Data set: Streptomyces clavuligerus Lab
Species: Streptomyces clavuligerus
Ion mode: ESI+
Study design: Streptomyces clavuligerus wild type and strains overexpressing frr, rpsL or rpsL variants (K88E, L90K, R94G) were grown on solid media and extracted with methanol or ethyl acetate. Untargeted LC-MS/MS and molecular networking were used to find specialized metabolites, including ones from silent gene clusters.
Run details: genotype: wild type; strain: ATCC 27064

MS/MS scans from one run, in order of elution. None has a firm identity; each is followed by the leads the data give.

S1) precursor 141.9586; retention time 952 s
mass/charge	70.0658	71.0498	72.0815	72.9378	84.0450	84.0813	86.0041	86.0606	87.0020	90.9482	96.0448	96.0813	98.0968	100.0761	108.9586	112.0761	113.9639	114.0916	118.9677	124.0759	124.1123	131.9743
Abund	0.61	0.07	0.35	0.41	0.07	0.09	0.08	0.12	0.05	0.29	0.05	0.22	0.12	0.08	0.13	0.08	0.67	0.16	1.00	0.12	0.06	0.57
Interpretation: Likely chromium adduct ion: CrC2H4NO3+. Confidence 0.67.

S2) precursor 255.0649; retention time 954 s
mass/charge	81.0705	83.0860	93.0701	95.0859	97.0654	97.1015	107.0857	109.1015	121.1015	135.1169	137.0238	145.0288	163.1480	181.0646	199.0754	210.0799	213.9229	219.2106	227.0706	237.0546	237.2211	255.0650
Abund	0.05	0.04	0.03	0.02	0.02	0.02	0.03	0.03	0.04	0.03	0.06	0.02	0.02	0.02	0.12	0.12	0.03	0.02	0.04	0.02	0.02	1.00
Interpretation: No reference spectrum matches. Formula: undetermined. Precursor loses H2O to 237.0546, CO to 227.0706, C2H2O3 to 181.0646. By mass alone: 97.1015 C7H13+, 97.0654 C6H9O+, 95.0859 C7H11+, 93.0701 C7H9+, 83.0860 C6H11+.

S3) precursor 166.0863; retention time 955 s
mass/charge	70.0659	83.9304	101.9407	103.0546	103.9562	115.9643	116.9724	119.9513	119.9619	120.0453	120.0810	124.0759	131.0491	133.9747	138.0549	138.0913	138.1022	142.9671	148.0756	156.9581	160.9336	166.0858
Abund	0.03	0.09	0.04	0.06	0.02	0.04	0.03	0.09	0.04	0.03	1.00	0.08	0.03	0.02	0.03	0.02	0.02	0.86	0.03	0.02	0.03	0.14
annotation	-	-	-	C8H7+ (CH5NO2 lost)	-	-	-	-	-	-	C8H10N+ phenylalanine immonium	C7H10NO+ (C2H2O lost)	-	-	-	-	-	-	-	-	-	C9H12NO2+ precursor
Interpretation: [M+H]+ of C9H11NO2, probably Phenylalanine, NC(Cc1ccccc1)C(=O)O. Class: Carboxylic acids and derivatives. This scan alone may not settle the call. Confidence 0.83.
Structure candidates for C9H11NO2 [M+H]+, most likely first: Phenylalanine, NC(Cc1ccccc1)C(=O)O, p=83%; something else, p=17%

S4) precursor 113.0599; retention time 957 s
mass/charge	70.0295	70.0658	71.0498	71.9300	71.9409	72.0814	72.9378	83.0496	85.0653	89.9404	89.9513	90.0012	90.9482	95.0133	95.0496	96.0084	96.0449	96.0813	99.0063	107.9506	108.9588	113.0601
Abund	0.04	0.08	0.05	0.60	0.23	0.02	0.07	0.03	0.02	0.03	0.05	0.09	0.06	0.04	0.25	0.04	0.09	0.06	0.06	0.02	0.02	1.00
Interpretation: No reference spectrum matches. Formula: undetermined. Precursor loses H2O to 95.0496. By mass alone: 95.0496 C6H7O+.

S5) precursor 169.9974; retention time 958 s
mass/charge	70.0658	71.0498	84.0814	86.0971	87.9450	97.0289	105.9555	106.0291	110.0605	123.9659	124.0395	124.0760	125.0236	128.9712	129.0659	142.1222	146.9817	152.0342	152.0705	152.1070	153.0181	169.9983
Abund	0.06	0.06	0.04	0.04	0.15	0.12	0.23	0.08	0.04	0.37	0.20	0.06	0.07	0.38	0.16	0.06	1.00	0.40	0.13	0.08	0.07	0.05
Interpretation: Likely calcium adduct ion: CaC2H7N2O3Na+. Confidence 0.52.

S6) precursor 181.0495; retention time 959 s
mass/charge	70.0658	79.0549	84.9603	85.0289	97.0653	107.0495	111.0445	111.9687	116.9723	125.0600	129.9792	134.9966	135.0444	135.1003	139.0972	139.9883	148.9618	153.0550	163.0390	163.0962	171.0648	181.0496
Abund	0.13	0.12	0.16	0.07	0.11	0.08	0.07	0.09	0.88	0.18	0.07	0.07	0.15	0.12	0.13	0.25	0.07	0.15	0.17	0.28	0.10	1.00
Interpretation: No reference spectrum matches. Formula: undetermined. Precursor loses H2O to 163.0390, CO to 153.0550, CH2O2 to 135.0444. By mass alone: 153.0550 C8H9O3+, 125.0600 C7H9O2+, 111.0445 C6H7O2+, 107.0495 C7H7O+, 97.0653 C6H9O+, 85.0289 C4H5O2+.

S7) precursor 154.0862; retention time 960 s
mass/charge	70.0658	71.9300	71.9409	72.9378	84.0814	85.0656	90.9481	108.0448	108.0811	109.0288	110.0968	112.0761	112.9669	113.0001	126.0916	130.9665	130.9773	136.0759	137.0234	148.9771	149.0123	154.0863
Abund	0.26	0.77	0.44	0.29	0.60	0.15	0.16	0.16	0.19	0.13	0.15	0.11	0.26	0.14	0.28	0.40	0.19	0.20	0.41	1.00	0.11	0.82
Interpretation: Ion formula probably C8H12NO2+.

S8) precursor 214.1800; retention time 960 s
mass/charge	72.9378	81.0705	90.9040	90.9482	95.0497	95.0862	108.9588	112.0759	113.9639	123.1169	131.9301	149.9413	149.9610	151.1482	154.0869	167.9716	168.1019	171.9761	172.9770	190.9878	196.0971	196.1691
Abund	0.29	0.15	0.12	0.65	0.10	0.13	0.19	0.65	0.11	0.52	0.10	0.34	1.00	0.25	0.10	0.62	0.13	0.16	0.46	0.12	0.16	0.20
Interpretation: Likely formula C12H23NO2 ([M+H]+, ion C12H24NO2+). Some main peaks are unassigned, so the spectrum may be mixed.
